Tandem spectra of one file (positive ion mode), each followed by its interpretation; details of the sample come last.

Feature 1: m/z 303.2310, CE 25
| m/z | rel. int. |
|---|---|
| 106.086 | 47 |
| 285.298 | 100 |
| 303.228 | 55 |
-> Best ion formula, uncertain: C20H31O2+. This scan alone may not settle the call. The spectrum may be mixed. Retention time: 88 s.

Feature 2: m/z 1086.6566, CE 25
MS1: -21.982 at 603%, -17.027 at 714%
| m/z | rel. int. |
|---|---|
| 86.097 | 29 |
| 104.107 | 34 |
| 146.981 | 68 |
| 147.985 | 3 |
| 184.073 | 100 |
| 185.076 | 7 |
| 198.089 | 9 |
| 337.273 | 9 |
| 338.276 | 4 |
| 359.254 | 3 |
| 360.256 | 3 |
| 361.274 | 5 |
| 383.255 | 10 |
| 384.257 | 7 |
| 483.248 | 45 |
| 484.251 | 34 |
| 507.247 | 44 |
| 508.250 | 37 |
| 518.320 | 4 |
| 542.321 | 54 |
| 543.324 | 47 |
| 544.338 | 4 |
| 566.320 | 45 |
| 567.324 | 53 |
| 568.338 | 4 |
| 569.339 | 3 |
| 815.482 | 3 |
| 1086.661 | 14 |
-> Fragments with one fitting formula: 104.107 C5H14NO+, 86.097 C5H12N+. Commonly read as 104.107 (choline), though other structures fit. Retention time: 95 s.

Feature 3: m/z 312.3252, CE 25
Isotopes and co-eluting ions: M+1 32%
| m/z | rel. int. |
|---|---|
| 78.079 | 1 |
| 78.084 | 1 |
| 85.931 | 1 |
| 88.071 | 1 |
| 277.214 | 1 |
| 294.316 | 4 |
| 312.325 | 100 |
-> Best ion formula, uncertain: C20H42NO+. Retention time: 137 s.

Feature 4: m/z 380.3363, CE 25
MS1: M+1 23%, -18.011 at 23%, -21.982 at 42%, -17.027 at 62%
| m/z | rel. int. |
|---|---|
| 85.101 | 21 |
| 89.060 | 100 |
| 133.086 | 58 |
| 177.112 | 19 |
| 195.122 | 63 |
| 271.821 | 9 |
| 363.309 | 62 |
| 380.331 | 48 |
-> Likely 3,6,9,12-Tetraoxatetracosan-1-ol, CCCCCCCCCCCCOCCOCCOCCOCCO or a close isomer (C20H42O5, [M+NH4]+). Class: Organooxygen compounds. Retention time: 135 s.
Annotated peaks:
- 195.122 C8H19O5+
- 85.101 C6H13+
Possible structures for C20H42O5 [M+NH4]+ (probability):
- 3,6,9,12-Tetraoxatetracosan-1-ol, CCCCCCCCCCCCOCCOCCOCCOCCO 82%
- 2-[2-[2-[2-(3-methylundecoxy)ethoxy]ethoxy]ethoxy]ethanol, CCCCCCCCC(C)CCOCCOCCOCCOCCO 6%
- not listed 12%

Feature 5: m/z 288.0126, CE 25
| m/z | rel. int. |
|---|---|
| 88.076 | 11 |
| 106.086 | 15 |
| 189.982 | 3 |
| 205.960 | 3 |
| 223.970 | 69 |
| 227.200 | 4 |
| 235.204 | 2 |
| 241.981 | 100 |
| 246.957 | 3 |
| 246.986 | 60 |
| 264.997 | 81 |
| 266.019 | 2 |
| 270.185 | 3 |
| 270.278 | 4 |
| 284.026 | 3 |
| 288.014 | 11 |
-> No confident match or formula. The spectrum may be mixed. Retention time: 84 s.

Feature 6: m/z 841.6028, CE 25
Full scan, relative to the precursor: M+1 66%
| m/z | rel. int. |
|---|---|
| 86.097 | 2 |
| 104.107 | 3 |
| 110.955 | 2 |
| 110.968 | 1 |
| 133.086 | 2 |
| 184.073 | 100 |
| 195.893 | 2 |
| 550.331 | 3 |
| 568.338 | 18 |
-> Best ion formula, uncertain: C46H86N2O9P+. Retention time: 89 s.
Annotated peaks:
- 568.338 C30H51NO7P+
- 184.073 C5H15NO4P+

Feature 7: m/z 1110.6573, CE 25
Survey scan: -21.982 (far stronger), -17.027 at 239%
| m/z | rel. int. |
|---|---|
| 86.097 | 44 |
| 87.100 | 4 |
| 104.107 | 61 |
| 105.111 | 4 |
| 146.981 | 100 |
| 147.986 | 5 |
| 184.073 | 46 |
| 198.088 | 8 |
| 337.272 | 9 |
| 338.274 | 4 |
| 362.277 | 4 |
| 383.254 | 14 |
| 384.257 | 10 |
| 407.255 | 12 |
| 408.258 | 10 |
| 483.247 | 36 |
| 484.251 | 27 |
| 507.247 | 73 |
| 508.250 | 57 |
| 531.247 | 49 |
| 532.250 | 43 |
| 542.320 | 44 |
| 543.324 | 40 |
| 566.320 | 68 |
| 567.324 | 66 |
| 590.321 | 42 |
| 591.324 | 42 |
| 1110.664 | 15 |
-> Best ion formula, uncertain: C56H100N2NaO14P2+. The selected precursor is its M+1 isotope peak. Retention time: 98 s.

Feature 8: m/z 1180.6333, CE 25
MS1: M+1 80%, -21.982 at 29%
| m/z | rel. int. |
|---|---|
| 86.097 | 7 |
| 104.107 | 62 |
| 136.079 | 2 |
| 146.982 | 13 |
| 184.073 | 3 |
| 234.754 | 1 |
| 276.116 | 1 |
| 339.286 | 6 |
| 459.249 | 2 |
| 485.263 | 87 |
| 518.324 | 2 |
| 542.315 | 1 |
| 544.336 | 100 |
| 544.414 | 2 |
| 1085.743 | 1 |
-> Fragments with one fitting formula: 104.107 C5H14NO+, 86.097 C5H12N+. Commonly read as 104.107 (choline), though other structures fit. Retention time: 130 s.

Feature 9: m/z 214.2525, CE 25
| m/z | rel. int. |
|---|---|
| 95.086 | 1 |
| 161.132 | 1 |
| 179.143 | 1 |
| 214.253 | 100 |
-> The ion is C14H32N+. Retention time: 79 s.

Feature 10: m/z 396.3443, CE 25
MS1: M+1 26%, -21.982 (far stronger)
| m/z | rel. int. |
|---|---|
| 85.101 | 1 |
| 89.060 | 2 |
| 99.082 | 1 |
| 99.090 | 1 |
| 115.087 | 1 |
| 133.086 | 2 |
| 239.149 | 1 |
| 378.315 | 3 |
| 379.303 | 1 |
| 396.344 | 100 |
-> The ion is C22H47NNaO3+. Another ion of the same compound would help confirm this. Retention time: 110 s.

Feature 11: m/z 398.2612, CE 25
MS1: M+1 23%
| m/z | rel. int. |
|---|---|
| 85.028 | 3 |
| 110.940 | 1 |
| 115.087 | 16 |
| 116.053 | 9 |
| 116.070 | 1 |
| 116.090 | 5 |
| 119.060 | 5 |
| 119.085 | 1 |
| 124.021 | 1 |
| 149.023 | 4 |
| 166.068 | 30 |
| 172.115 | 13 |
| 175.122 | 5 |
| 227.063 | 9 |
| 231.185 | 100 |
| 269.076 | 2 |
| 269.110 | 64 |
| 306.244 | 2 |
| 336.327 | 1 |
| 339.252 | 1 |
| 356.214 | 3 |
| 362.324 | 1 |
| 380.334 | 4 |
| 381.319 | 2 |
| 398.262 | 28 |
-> Best ion formula, uncertain: C24H36N3S+. Retention time: 116 s.
Annotated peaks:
- 398.262 C24H36N3S+ (precursor)
- 269.110 C16H17N2S+
- 231.185 C15H23N2+
- 227.063 C13H11N2S+
- 175.122 C11H15N2+
- 172.115 C9H18NS+
- 166.068 C9H12NS+
- 119.060 C7H7N2+
- 116.053 C5H10NS+

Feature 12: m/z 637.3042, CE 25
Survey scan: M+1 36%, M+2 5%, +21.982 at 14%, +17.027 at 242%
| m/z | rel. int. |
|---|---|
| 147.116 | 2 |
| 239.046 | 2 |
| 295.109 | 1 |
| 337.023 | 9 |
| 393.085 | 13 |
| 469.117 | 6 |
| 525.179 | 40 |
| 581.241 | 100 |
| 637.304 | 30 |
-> Best ion formula, uncertain: C33H51O8P2+. Another ion of the same compound would help confirm this. Retention time: 128 s.

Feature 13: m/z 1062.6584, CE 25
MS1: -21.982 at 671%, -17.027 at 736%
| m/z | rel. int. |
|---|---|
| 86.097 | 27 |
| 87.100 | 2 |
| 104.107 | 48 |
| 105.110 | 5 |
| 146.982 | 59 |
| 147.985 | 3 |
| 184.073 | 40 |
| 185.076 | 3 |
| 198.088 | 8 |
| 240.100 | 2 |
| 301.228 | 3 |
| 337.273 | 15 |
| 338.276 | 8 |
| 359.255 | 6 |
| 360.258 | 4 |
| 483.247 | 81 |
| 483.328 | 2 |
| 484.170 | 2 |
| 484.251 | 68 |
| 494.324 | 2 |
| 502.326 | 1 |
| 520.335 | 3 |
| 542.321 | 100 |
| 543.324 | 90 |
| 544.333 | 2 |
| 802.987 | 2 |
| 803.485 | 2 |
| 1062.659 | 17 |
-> Best ion formula, uncertain: C52H100N2NaO14P2+. The selected precursor is its M+1 isotope peak. Retention time: 102 s.

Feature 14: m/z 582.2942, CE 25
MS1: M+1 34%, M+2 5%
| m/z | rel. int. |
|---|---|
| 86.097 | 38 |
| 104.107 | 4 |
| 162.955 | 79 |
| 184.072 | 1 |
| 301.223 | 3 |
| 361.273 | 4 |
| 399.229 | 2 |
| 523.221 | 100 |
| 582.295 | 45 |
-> Ion C28H50KNO7P+, likely [M+K]+ of C28H50NO7P; structure open. Retention time: 90 s.
Annotated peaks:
- 582.295 C28H50KNO7P+ (precursor)
- 523.221 C25H41KO7P+ loss of C3H9N
- 162.955 C2H5KO4P+
- 86.097 C5H12N+

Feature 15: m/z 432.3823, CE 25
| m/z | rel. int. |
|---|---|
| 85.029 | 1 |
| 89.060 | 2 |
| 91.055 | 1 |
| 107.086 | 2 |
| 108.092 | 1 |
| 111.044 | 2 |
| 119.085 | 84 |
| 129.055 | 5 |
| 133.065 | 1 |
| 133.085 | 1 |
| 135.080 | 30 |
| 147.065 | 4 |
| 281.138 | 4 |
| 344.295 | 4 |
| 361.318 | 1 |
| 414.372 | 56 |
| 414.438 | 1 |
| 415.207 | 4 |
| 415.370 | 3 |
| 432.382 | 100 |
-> Best ion formula, uncertain: C28H50NO2+. The spectrum may be mixed. Retention time: 88 s.
Annotated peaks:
- 432.382 C28H50NO2+ (precursor)
- 414.372 C28H48NO+ loss of H2O
- 344.295 C23H38NO+ loss of C5H12O
- 135.080 C9H11O+
- 119.085 C9H11+

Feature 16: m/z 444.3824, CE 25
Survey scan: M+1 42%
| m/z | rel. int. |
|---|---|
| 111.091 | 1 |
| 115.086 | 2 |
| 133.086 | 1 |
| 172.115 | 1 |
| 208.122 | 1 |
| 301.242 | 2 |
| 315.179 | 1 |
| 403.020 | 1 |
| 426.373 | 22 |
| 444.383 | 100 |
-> Precursor loses H2O to 426.373. Ranked ion formulas (unconfirmed): C29H50NO2+ (47% of fragment height). Top candidate: [M+H]+ of C29H49NO2. Retention time: 104 s.

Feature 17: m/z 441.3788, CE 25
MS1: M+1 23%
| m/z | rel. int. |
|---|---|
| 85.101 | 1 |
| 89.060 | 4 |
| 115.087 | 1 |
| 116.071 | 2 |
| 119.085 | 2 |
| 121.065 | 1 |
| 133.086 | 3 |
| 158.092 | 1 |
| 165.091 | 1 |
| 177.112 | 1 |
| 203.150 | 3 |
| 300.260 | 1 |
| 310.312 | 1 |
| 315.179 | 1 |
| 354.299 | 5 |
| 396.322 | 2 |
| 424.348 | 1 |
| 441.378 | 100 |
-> Precursor loses C2H7N to 396.322. Fragments with one fitting formula: 119.085 C9H11+, 116.071 C5H10NO2+, 115.087 C5H11N2O+, 89.060 C4H9O2+, 85.101 C6H13+. Commonly read as 89.060 (polyethylene glycol unit), though other structures fit. Retention time: 111 s.

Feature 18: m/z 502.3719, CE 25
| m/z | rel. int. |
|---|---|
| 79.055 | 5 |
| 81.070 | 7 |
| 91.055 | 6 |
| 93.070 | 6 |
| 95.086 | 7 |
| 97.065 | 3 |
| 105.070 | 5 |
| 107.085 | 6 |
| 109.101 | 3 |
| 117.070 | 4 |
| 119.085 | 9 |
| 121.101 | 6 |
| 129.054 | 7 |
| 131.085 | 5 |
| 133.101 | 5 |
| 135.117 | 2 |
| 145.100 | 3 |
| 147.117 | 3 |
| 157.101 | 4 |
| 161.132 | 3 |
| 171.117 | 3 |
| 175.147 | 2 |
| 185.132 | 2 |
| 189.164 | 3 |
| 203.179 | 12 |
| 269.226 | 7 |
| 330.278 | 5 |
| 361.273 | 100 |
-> Fragments with one fitting formula: 133.101 C10H13+, 131.085 C10H11+, 121.101 C9H13+, 119.085 C9H11+, 107.085 C8H11+, 105.070 C8H9+, 95.086 C7H11+, 93.070 C7H9+, 91.055 C7H7+, 81.070 C6H9+. The spectrum may be mixed. Retention time: 107 s.

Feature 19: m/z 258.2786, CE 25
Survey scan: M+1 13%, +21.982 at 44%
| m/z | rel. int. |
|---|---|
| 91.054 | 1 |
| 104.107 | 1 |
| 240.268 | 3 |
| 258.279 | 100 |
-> The ion is C16H36NO+. Retention time: 91 s.

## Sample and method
Source: Mus musculus
Mass spectrometer: Thermo Q Exactive Plus Orbitrap
Sample: material: liver; method: positive mode, reversed phase C18; time: 3 h NAC; treatment: 24 h fasting then N-acetylcysteine; genotype: wild type; chromatography: Reversed phase; ACQUITY UPLC CSH C18 (100 x 2.1mm,1.7um)
Title: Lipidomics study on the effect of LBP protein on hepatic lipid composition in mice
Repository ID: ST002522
